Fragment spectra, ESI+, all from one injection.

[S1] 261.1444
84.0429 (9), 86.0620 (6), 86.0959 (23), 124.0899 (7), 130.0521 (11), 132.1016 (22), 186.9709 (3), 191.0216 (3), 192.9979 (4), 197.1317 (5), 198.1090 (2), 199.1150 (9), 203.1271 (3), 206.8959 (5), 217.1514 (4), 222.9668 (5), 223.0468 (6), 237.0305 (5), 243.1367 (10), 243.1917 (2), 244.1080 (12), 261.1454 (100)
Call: Likely formula C11H20N2O5 ([M+H]+, ion C11H21N2O5+). It comes off at 2.2 min.

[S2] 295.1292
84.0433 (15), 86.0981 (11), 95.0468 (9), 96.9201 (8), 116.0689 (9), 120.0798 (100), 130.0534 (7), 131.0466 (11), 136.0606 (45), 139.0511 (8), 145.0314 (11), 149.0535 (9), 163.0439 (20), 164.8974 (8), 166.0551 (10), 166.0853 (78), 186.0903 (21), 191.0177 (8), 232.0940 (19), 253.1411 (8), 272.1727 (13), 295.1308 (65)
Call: Mass differences fit C5H7NO3 to 166.0853. No formula scored well. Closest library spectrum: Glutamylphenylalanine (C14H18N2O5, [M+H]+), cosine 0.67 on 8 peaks; too weak to name it. It comes off at 3.2 min.

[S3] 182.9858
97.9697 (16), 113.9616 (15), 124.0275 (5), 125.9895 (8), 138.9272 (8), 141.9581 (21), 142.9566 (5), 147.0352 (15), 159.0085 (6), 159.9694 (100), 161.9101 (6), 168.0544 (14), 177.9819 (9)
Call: Reads as inorganic or metal-containing ion. It comes off at 2.6 min.

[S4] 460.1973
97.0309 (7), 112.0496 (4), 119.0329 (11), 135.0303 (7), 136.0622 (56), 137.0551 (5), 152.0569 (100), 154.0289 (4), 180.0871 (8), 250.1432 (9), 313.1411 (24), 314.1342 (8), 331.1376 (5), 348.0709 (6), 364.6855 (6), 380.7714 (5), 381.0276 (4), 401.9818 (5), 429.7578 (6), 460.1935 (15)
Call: Tentatively 5-methyltetrahydrofolic acid, CN1c2c(nc(N)[nH]c2=O)NCC1CNc1ccc(C(=O)NC(CCC(=O)O)C(=O)O)cc1 (C20H25N7O6, [M+H]+). A better scan would help confirm this. It comes off at 3.1 min.
Chance of each structure for C20H25N7O6 [M+H]+: 5-methyltetrahydrofolic acid, CN1c2c(nc(N)[nH]c2=O)NCC1CNc1ccc(C(=O)NC(CCC(=O)O)C(=O)O)cc1: 0.52 | Nc1nc2c(c(=O)[nH]1)NC(CCNc1ccc(C(=O)NC(CCC(=O)O)C(=O)O)cc1)CN2: 0.11 | CN1c2nc(N)[nH]c(=O)c2NCC1CNc1ccc(C(=O)NC(CCC(=O)O)C(=O)O)cc1: 0.03 | not listed: 0.34
Peak formulas, by exact mass: m/z 112.0496 C4H6N3O+ | m/z 119.0329 C4H7O4+ | m/z 135.0303 C5H3N4O+ | m/z 136.0622 C5H6N5+ | m/z 137.0551 C3H9N2O4+ | m/z 152.0569 C5H6N5O+ | m/z 250.1432 C14H20NO3+ | m/z 460.1935 precursor

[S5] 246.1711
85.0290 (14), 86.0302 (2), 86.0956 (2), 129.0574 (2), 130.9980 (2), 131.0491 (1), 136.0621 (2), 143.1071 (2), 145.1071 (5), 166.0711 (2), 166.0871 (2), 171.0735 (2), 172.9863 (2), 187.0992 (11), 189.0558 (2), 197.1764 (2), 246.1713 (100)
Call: Ion formula C12H24NO4+; adduct and structure open. It comes off at 3.1 min.

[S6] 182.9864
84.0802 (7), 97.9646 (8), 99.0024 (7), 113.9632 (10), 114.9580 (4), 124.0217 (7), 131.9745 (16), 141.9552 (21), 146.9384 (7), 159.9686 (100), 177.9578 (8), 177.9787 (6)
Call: Reads as inorganic or metal-containing ion. It comes off at 2.0 min.

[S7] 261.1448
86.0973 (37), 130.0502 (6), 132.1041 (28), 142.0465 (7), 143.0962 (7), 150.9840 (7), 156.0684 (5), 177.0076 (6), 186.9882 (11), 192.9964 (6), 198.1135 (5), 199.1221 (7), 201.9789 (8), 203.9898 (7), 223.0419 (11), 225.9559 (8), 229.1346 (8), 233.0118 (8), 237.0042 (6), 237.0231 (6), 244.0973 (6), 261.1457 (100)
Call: [M+H]+ of C11H20N2O5; a weak lead is gamma-Glutamylleucine, CC(C)CC(NC(=O)CCC(N)C(=O)O)C(=O)O or something close to it. It comes off at 2.0 min.

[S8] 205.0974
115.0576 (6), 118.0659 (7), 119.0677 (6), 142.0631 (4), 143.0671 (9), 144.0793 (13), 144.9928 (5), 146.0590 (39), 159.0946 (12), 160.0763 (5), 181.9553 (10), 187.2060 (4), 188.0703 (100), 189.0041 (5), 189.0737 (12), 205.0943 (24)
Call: [M+H]+ of C11H12N2O2, probably Tryptophan, NC(Cc1c[nH]c2ccccc12)C(=O)O. Likely class: Indoles and derivatives. A better scan would help confirm this. It comes off at 1.9 min.
Chance of each structure for C11H12N2O2 [M+H]+: Tryptophan, NC(Cc1c[nH]c2ccccc12)C(=O)O: 0.72 | not listed: 0.28
Peak formulas, by exact mass: m/z 118.0659 C8H8N+ (piece *c1c[nH]c2ccccc12) | m/z 146.0590 C9H8NO+ | m/z 160.0763 C10H10NO+ | m/z 188.0703 C11H10NO2+ | m/z 205.0943 precursor

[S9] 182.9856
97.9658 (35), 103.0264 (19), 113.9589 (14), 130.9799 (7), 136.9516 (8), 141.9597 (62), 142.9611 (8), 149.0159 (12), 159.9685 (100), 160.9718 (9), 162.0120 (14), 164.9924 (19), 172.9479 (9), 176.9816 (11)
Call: Reads as inorganic or metal-containing ion. It comes off at 2.6 min.

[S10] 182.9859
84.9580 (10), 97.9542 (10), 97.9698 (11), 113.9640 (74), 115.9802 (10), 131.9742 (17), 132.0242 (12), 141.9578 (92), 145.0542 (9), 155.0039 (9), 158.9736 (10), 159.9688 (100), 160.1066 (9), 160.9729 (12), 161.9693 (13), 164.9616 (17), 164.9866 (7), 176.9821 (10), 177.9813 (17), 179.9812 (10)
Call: Reads as inorganic or metal-containing ion. It comes off at 2.0 min.

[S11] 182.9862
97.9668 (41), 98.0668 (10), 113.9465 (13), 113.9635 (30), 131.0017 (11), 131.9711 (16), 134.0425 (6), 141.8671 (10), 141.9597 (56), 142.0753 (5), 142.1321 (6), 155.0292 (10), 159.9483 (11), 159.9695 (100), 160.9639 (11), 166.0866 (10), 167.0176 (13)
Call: Reads as inorganic or metal-containing ion. It comes off at 2.0 min.

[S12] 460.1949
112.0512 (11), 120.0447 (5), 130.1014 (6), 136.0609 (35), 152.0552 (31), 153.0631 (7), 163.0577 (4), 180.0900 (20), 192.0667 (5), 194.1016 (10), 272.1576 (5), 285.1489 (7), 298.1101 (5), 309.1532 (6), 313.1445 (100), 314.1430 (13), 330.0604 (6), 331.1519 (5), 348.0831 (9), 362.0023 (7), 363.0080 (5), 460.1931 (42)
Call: Tentatively 5-methyltetrahydrofolic acid, CN1c2c(nc(N)[nH]c2=O)NCC1CNc1ccc(C(=O)NC(CCC(=O)O)C(=O)O)cc1 (C20H25N7O6, [M+H]+). It comes off at 3.1 min.
Chance of each structure for C20H25N7O6 [M+H]+: 5-methyltetrahydrofolic acid, CN1c2c(nc(N)[nH]c2=O)NCC1CNc1ccc(C(=O)NC(CCC(=O)O)C(=O)O)cc1: 0.56 | Nc1nc2c(c(=O)[nH]1)NC(CCNc1ccc(C(=O)NC(CCC(=O)O)C(=O)O)cc1)CN2: 0.14 | CN1c2nc(N)[nH]c(=O)c2NCC1CNc1ccc(C(=O)NC(CCC(=O)O)C(=O)O)cc1: 0.03 | not listed: 0.27
Peak formulas, by exact mass: m/z 112.0512 C4H6N3O+ | m/z 120.0447 C7H6NO+ | m/z 152.0552 C4H10NO5+ | m/z 180.0900 C9H12N2O2+• | m/z 194.1016 C7H16NO5+ | m/z 298.1101 C18H12N5+ | m/z 331.1519 C15H19N6O3+ | m/z 460.1931 precursor

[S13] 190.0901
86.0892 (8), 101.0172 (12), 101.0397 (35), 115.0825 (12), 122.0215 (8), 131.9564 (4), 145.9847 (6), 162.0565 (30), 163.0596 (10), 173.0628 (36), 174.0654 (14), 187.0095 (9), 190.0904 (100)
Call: Ion formula C8H16NO2S+; adduct and structure open. A better scan would help confirm this. It comes off at 3.1 min.

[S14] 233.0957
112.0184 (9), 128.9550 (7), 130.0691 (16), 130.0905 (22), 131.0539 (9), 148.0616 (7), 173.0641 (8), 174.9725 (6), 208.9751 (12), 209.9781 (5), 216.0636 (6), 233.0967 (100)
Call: Tentative composition C9H17N2O3S+. A better scan would help confirm this. It comes off at 3.0 min.

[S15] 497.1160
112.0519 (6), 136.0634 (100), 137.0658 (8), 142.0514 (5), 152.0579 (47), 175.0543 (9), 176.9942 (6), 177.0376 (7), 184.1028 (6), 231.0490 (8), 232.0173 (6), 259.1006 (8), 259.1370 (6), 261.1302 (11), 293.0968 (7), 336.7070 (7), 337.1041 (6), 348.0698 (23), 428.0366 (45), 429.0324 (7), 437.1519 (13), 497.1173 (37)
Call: Tentative composition C18H22N6O9P+. A better scan would help confirm this. It comes off at 3.1 min.
Chance of each structure for C18H21N6O9P [M+H]+: 2-Amino-3-hydroxy-4-methylbenzoyl-AMP, Cc1ccc(C(=O)OP(=O)(O)OCC2OC(n3cnc4c(N)ncnc43)C(O)C2O)c(N)c1O: 0.26 | Cc1ncc(COP(=O)(O)OC2C(CO)OC(n3cnc4c(N)ncnc43)C2O)c(C=O)c1O: 0.04 | not listed: 0.70
Peak formulas, by exact mass: m/z 176.9942 C5H6O5P+ | m/z 497.1173 precursor

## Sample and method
Organism: Mus musculus
Mass spectrometer: maXis
Run details: treatment: poly I:C, Streptococcus; material: fetal liver
Study: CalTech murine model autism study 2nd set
